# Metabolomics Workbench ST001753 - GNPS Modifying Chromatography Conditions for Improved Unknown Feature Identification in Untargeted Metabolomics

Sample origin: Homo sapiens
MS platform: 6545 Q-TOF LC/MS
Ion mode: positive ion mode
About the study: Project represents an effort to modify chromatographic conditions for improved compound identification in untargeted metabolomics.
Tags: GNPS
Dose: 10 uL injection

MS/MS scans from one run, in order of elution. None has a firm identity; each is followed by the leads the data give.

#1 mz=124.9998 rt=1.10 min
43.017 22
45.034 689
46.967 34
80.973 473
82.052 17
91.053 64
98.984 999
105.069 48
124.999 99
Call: Likely formula C2H5O4P ([M+H]+, ion C2H6O4P+). Estimated probability 0.74.
Peaks:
m/z 124.999 precursor
m/z 98.984 H4O4P+
m/z 80.973 H2O3P+
m/z 45.034 C2H5O+
Possible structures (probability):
O=P1(O)OCCO1 as [M+H]+, p=39%
2-Hydroxyethyl phosphate, O=P(O)(O)OCCO as [M+H-H2O]+, p=8%
not listed, p=53%

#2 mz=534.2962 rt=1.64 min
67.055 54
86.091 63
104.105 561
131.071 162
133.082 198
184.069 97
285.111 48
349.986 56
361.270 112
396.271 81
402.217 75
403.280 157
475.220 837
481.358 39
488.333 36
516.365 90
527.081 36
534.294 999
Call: Probably LPC 16:0, C24H50NO7P, as [M+K]+.

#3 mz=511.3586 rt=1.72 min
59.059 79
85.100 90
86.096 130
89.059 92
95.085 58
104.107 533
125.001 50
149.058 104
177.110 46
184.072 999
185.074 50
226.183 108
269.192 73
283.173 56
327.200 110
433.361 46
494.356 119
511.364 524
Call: Small ions: 104.107 C5H14NO+, 89.059 C4H9O2+, 86.096 C5H12N+, 59.059 C2H7N2+. No formula scored well. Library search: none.

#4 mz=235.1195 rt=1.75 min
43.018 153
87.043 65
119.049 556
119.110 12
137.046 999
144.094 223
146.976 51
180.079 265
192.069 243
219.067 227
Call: Small ions: 87.043 C4H7O2+, 43.018 C2H3O+. Candidate ion formulas, none certain: C11H15N4O2+ 0.10. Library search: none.

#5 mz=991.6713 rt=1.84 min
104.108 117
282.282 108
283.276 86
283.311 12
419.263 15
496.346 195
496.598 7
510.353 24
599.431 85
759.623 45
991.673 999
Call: The ion is C48H101N2O14P2+. This scan alone may not settle the call. Estimated probability 0.96.
Peaks:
m/z 991.673 precursor
m/z 283.311 C18H39N2+
m/z 283.276 C17H35N2O+
m/z 104.108 C5H14NO+

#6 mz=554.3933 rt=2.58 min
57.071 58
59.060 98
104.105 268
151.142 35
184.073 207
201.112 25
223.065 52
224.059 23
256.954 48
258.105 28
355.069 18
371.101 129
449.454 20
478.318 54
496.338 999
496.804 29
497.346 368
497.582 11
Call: Best ion formula, uncertain: C26H57N3O7P+. This scan alone may not settle the call. Estimated probability 0.71.
Peaks:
m/z 496.338 C24H51NO7P+
m/z 59.060 C2H7N2+
m/z 57.071 C4H9+

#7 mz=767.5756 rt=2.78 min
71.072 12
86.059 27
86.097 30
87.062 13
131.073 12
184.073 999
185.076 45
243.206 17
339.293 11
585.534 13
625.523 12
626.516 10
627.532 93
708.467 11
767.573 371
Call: Best ion formula, uncertain: C44H81NO7P+. The selected precursor is its M+1 isotope peak. Estimated probability 0.80.

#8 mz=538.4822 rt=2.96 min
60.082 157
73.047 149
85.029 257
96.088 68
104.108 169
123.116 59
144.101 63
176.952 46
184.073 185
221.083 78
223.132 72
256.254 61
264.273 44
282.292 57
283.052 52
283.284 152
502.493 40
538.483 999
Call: Small ions: 104.108 C5H14NO+, 85.029 C4H5O2+. No formula scored well. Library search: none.
